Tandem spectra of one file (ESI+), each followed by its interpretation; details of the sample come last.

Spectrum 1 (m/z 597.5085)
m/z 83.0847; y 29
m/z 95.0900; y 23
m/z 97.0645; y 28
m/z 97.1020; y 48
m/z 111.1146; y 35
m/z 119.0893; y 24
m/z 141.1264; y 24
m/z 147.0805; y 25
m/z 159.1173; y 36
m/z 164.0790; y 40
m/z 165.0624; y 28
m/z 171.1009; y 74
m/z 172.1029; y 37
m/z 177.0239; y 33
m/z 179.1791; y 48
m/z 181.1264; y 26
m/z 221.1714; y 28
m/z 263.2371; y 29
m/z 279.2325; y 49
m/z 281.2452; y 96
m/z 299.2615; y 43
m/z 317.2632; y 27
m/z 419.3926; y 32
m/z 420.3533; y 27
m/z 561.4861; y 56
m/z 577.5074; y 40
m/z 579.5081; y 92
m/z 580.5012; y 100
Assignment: Best ion formula, uncertain: C36H69O6+. It comes off at 11.9 min.

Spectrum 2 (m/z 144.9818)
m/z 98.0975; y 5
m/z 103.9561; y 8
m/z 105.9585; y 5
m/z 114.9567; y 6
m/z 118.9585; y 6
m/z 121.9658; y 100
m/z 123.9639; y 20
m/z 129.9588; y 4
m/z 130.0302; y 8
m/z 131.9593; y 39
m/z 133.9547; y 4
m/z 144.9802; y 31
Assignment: Likely inorganic or metal-containing ion. It comes off at 12.4 min.

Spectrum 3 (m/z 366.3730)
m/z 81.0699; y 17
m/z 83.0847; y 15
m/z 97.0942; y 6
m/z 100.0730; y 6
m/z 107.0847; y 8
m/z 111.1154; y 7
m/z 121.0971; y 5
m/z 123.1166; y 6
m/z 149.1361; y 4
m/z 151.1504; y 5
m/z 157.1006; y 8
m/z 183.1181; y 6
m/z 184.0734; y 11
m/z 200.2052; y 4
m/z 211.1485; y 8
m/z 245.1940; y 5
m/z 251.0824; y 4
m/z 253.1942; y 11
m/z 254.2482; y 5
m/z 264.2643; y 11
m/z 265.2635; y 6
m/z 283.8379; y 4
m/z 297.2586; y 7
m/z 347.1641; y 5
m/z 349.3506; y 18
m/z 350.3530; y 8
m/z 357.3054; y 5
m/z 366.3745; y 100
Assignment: Small ions: 157.1006 C12H13+, 123.1166 C9H15+, 111.1154 C8H15+, 107.0847 C8H11+, 83.0847 C6H11+, 81.0699 C6H9+. It comes off at 12.2 min.

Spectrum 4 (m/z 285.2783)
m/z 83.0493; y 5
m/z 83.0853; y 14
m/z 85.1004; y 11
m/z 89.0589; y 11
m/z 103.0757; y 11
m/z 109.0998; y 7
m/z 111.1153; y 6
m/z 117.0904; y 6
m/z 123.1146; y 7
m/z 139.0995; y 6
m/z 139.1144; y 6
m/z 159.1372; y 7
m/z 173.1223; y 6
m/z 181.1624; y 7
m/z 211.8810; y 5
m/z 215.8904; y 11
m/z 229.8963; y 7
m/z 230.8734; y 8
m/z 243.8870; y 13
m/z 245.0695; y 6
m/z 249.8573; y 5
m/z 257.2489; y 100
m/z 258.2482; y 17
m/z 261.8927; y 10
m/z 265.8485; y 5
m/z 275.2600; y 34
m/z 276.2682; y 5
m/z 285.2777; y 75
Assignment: Likely formula C18H36O2 ([M+H]+, ion C18H37O2+). It comes off at 12.0 min.

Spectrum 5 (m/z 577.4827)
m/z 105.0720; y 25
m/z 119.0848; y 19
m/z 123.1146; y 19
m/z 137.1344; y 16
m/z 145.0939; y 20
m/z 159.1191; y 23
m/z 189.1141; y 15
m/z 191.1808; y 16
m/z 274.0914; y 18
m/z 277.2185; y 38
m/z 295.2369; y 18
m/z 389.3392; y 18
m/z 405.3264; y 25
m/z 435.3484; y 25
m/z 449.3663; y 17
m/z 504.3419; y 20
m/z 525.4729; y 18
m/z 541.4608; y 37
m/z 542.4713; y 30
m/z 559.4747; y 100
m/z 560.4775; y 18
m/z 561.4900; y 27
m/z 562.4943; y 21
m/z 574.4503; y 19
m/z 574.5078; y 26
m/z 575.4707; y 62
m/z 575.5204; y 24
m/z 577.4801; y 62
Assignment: Best ion formula, uncertain: C36H65O5+. It comes off at 11.9 min.

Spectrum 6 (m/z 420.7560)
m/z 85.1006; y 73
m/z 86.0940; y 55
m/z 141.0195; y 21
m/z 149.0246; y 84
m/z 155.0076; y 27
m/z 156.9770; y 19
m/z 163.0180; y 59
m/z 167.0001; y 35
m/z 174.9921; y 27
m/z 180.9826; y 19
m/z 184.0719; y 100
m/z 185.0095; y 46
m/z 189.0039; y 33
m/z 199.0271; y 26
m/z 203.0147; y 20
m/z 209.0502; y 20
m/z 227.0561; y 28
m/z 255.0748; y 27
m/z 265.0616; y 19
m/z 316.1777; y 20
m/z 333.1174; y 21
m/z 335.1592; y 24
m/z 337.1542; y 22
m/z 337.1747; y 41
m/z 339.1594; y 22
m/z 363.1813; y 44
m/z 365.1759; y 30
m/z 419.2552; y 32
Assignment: Small ions: 85.1006 C6H13+. It comes off at 12.0 min.

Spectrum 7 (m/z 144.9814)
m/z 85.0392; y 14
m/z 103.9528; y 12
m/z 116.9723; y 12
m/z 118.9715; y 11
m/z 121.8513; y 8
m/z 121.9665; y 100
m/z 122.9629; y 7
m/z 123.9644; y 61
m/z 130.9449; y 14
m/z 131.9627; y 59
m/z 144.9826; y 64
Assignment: Likely inorganic or metal-containing ion. It comes off at 12.3 min.

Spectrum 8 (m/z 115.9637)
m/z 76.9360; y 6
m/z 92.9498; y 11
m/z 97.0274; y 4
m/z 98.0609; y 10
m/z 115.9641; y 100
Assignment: Likely inorganic or metal-containing ion. A better scan would help confirm this. It comes off at 12.0 min.

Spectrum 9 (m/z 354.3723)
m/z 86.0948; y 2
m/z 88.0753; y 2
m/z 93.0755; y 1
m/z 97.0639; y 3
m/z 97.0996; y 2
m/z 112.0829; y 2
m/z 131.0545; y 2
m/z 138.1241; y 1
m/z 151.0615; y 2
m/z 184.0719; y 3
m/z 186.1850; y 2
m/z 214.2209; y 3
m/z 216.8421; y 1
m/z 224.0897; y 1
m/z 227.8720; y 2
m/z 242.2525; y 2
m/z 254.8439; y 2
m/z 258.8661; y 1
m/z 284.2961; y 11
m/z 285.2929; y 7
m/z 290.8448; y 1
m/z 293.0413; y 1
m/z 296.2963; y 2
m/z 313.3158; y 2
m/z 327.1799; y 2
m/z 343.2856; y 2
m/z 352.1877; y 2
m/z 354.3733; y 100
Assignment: Likely formula C23H47NO ([M+H]+, ion C23H48NO+). It comes off at 11.9 min.

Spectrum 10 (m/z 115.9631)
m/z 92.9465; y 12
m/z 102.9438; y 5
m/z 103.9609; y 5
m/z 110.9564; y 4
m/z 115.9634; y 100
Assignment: Likely inorganic or metal-containing ion. It comes off at 11.9 min.

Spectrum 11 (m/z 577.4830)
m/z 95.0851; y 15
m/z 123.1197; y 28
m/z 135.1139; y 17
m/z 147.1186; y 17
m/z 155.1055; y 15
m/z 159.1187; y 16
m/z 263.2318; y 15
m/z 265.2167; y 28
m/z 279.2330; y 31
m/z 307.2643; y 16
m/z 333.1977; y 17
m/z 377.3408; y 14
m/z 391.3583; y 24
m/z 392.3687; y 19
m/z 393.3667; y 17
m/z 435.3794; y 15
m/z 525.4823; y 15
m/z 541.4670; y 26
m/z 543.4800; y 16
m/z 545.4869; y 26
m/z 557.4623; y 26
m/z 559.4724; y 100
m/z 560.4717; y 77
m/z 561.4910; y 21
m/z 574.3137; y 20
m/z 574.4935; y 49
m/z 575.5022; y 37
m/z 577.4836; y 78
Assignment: Best ion formula, uncertain: C36H65O5+. Some main peaks are unassigned, so the spectrum may be mixed. It comes off at 11.8 min.

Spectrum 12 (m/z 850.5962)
m/z 124.9983; y 8; label C2H6O4P+
m/z 184.0727; y 100; label C5H15NO4P+
m/z 185.0783; y 8
m/z 807.9977; y 10
m/z 832.5854; y 21; label C48H83NO8P+
m/z 833.5842; y 10
m/z 834.5931; y 5
m/z 848.5775; y 4
m/z 850.5889; y 8; label C48H85NO9P+ precursor
Assignment: Probably PC 40:6;O, C48H84NO9P, as [M+H]+. It comes off at 11.9 min.

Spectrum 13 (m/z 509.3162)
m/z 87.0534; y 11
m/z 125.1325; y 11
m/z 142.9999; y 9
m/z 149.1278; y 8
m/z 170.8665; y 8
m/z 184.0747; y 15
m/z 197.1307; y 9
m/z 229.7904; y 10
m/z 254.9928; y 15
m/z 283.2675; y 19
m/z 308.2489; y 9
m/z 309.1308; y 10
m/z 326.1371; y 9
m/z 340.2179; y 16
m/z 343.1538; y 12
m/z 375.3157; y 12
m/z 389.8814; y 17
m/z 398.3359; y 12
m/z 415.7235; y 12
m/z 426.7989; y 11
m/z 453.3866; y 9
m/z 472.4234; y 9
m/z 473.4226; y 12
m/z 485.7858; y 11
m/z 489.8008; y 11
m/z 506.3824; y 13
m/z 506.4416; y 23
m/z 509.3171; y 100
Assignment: Small ions: 149.1278 C6H17N2O2+, 125.1325 C9H17+. It comes off at 11.9 min.

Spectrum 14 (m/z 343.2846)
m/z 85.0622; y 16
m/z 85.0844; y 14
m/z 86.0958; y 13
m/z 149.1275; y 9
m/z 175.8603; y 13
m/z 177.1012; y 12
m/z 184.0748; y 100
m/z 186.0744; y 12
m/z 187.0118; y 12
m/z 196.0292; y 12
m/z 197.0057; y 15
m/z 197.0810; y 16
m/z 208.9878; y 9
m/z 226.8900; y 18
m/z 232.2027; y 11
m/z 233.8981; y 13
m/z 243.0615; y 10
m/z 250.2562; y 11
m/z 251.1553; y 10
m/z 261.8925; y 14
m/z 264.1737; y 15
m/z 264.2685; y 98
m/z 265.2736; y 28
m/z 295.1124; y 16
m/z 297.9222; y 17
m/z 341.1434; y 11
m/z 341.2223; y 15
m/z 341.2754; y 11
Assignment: Small ions: 86.0958 C5H12N+. It comes off at 12.4 min.

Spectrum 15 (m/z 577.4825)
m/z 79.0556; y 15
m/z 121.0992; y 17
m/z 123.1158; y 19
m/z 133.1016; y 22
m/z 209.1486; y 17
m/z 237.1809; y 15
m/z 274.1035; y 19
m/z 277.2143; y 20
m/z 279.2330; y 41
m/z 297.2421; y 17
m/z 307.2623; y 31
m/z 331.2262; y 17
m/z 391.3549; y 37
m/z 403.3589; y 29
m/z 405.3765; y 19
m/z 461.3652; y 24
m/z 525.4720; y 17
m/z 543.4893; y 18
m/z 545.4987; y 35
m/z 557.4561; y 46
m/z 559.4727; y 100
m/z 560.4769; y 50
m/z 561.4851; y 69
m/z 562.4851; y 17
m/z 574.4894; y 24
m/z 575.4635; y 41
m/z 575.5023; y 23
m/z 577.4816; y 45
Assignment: Ion formula C36H65O5+; adduct and structure open. It comes off at 11.9 min.

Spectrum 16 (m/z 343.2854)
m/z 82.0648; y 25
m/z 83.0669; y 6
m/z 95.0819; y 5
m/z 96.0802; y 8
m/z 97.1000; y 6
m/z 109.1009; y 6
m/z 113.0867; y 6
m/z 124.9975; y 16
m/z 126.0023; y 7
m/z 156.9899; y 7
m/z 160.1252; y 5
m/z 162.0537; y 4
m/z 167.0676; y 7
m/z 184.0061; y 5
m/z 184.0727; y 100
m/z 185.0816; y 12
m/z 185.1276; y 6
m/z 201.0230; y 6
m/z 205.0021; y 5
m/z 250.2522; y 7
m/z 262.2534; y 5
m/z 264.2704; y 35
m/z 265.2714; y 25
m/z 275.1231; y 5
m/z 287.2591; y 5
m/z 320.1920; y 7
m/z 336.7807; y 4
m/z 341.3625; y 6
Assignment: Small ions: 109.1009 C8H13+, 97.1000 C7H13+, 96.0802 C6H10N+, 82.0648 C5H8N+. It comes off at 12.4 min.

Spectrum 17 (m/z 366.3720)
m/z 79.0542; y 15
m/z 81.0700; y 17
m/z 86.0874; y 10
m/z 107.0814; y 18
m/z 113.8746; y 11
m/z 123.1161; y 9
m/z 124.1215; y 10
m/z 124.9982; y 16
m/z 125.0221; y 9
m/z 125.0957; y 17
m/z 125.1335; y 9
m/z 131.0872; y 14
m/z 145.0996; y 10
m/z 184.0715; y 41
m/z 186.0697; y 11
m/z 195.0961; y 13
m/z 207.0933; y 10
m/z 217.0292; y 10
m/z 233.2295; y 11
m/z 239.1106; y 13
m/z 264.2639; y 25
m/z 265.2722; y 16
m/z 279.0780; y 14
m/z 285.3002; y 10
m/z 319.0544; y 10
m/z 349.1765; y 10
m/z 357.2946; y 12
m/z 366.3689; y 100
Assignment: Small ions: 125.0957 C8H13O+, 123.1161 C9H15+, 81.0700 C6H9+, 79.0542 C6H7+. It comes off at 12.3 min.

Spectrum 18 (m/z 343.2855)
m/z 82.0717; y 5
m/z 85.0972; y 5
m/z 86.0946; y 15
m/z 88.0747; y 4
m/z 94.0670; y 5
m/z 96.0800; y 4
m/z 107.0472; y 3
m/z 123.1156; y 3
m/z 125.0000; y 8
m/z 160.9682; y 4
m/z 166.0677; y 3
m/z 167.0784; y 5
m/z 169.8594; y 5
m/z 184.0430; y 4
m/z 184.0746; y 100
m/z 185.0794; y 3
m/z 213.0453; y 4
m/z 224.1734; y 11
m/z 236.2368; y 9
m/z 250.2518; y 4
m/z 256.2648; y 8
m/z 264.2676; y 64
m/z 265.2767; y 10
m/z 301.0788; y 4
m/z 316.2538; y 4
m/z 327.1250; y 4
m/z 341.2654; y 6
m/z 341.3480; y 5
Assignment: Formula candidates: C21H35N4+, score 0.12. It comes off at 12.4 min.

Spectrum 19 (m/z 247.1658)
m/z 124.0861; y 100; label C6H10N3+
m/z 125.0881; y 19
m/z 132.9689; y 3
m/z 138.8929; y 6
m/z 148.0874; y 14
m/z 149.0890; y 5
m/z 150.9565; y 4
m/z 158.0826; y 3
m/z 160.1120; y 6
m/z 165.1144; y 14
m/z 186.0967; y 5
m/z 190.0139; y 3
m/z 205.9967; y 5
m/z 245.0939; y 4
Assignment: Ion formula C12H19N6+; adduct and structure open. A better scan would help confirm this. It comes off at 11.9 min.

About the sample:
Organism: Homo sapiens
Mass spectrometer: maXis 4G
Preparation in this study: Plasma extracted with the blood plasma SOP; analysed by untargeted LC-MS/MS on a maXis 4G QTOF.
Clinical group: liver cirrhosis
Material: blood plasma
Data set: Nobel twin study blood plasma
Accession: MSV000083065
